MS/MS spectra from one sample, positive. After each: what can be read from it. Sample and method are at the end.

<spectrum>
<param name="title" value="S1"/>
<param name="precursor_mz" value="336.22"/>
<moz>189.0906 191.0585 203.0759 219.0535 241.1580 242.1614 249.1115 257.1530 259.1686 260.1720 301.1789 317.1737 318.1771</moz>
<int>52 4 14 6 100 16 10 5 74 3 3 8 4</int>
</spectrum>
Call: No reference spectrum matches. No formula scored well. It comes off at 33.2 min.

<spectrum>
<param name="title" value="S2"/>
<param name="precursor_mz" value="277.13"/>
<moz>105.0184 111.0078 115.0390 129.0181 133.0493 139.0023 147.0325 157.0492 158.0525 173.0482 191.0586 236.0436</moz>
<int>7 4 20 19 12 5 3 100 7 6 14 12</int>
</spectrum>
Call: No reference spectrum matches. No formula scored well. By mass alone: 129.0181 C5H5O4+, 115.0390 C5H7O3+, 105.0184 C3H5O4+. It comes off at 33.2 min.

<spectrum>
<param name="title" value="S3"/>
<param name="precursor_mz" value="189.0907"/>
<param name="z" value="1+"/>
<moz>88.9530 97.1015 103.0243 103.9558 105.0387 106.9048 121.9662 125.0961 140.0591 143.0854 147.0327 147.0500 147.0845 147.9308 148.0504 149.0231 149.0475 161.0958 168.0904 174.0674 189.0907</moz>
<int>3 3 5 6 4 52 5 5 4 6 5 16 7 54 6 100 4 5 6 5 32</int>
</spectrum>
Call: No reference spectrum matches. No formula scored well. By mass alone: 143.0854 C11H11+, 125.0961 C8H13O+. It comes off at 33.4 min.

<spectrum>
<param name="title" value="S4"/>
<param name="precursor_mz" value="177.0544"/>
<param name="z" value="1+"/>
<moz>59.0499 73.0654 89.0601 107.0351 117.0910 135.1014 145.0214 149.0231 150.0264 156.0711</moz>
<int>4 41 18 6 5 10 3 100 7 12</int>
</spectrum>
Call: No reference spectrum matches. No formula scored well. It comes off at 33.1 min.

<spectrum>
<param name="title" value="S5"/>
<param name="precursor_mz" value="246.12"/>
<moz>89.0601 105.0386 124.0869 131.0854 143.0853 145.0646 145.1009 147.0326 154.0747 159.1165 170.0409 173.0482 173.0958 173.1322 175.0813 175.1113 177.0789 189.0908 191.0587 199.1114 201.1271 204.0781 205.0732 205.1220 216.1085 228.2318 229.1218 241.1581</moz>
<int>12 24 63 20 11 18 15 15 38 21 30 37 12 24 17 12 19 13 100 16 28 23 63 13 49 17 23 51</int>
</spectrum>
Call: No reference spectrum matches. No formula scored well. By mass alone: 173.1322 C13H17+, 124.0869 C6H10N3+. It comes off at 33.1 min.

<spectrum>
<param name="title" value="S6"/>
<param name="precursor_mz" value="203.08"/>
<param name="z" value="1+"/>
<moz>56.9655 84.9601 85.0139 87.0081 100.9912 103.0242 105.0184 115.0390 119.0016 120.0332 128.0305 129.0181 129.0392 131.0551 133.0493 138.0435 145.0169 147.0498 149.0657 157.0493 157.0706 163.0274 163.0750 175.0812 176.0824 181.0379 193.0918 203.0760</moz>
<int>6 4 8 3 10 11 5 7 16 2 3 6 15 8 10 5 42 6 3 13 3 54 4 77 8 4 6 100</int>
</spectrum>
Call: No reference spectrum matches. No formula scored well. By mass alone: 157.0493 C7H9O4+, 133.0493 C5H9O4+, 129.0181 C5H5O4+. It comes off at 33.3 min.

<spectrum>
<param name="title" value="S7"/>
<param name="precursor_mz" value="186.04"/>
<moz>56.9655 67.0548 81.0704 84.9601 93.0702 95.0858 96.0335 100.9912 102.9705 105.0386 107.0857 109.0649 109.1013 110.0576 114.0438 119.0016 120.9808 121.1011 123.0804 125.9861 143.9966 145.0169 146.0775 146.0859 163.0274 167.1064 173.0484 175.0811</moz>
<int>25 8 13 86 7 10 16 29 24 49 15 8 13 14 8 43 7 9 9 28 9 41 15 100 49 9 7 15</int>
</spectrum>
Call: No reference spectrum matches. No formula scored well. It comes off at 33.2 min.

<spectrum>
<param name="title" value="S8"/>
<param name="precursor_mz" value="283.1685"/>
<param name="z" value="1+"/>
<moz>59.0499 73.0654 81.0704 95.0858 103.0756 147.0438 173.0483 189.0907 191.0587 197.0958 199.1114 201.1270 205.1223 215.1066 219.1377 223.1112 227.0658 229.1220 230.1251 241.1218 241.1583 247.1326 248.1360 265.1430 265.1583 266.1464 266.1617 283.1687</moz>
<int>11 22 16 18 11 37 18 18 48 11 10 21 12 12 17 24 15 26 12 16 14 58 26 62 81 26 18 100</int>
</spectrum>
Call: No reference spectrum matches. No formula scored well. By mass alone: 103.0756 C5H11O2+, 95.0858 C7H11+. It comes off at 33.3 min.

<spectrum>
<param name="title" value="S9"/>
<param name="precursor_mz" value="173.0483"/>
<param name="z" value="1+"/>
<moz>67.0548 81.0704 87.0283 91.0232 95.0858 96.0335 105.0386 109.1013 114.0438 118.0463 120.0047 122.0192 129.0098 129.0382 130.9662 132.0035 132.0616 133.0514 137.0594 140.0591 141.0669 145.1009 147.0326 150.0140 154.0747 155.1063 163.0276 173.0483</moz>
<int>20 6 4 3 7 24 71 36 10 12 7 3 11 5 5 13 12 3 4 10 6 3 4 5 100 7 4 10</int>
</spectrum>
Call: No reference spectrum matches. No formula scored well. It comes off at 33.1 min.

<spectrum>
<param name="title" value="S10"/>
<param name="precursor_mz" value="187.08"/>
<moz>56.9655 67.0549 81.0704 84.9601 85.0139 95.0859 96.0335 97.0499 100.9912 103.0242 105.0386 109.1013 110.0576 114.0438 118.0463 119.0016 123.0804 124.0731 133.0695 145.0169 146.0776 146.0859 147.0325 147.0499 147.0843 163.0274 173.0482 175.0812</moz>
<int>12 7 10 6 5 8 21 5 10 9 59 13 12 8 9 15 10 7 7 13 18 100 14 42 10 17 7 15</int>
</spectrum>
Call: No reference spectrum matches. No formula scored well. By mass alone: 123.0804 C8H11O+, 109.1013 C8H13+, 95.0859 C7H11+. It comes off at 33.2 min.

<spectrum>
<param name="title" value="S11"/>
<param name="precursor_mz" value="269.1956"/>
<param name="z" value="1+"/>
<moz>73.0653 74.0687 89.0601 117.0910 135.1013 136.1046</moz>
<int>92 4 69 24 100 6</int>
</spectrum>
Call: The ion at 135.1013 would be the monomer if this is a proton-bound dimer. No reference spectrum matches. No formula scored well. By mass alone: 135.1013 C6H15O3+. It comes off at 33.2 min.

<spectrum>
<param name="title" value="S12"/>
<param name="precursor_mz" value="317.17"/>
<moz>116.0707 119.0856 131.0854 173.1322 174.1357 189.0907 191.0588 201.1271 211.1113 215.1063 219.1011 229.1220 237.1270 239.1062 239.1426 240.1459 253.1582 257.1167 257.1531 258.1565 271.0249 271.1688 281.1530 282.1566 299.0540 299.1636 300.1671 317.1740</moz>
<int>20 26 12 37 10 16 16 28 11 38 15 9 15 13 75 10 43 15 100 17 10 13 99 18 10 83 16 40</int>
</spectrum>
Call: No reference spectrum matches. No formula scored well. By mass alone: 131.0854 C10H11+, 119.0856 C9H11+, 116.0707 C5H10NO2+. It comes off at 33.2 min.

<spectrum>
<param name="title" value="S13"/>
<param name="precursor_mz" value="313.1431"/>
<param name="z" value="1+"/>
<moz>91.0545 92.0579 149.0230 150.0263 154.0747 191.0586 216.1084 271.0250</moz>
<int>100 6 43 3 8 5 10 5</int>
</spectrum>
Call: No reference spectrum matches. No formula scored well. By mass alone: 91.0545 C7H7+. It comes off at 33.1 min.

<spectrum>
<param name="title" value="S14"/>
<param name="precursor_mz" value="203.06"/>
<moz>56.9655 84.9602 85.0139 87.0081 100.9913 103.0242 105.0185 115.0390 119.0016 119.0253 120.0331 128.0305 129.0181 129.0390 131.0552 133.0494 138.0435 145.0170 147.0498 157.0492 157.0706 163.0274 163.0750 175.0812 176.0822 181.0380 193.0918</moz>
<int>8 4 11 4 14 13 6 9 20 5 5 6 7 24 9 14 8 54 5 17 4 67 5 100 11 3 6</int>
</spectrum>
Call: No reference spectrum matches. No formula scored well. It comes off at 33.2 min.

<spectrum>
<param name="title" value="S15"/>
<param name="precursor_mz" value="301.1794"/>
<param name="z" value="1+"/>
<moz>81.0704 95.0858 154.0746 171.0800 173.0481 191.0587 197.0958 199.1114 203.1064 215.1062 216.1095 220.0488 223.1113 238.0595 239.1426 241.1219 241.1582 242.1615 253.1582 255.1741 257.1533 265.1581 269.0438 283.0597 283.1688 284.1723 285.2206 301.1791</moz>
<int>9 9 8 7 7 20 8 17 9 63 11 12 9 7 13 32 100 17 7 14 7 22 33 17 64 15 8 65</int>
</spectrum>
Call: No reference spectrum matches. No formula scored well. By mass alone: 95.0858 C7H11+. It comes off at 33.3 min.

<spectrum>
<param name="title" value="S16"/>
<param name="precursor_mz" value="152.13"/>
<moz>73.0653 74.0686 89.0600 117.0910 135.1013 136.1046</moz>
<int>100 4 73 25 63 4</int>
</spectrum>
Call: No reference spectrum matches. No formula scored well. It comes off at 33.3 min.

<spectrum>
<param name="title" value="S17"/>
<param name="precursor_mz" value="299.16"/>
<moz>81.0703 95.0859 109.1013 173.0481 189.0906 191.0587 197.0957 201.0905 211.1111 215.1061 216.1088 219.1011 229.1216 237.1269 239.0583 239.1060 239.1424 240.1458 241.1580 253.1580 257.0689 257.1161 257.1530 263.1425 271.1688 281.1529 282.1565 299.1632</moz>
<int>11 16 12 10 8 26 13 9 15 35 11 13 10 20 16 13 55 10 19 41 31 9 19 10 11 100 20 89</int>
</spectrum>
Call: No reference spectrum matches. No formula scored well. By mass alone: 109.1013 C8H13+, 95.0859 C7H11+. It comes off at 33.3 min.

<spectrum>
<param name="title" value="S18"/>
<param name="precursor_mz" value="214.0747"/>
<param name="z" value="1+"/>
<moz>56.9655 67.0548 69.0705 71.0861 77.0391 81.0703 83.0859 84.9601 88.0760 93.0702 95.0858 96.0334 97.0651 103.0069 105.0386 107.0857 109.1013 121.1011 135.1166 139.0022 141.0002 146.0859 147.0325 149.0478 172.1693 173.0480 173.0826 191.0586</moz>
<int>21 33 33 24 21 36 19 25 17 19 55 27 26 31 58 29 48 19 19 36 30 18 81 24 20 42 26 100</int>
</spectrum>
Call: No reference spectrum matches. No formula scored well. By mass alone: 135.1166 C10H15+, 109.1013 C8H13+, 107.0857 C8H11+, 97.0651 C6H9O+, 95.0858 C7H11+, 93.0702 C7H9+, 88.0760 C4H10NO+, 83.0859 C6H11+. It comes off at 33.3 min.

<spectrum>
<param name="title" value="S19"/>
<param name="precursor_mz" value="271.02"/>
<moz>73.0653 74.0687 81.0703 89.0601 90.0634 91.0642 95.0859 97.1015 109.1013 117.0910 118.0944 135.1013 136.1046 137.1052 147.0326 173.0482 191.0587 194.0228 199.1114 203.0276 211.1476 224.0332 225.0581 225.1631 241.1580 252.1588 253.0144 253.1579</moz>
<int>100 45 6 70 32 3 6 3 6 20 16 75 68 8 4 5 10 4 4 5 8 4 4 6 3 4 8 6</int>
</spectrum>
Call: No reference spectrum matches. No formula scored well. By mass alone: 89.0601 C4H9O2+. It comes off at 33.2 min.

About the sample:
Organism: Aspergillus wentii
Mass spectrometer: Q Exactive
Data set: FAC-MS A terreus
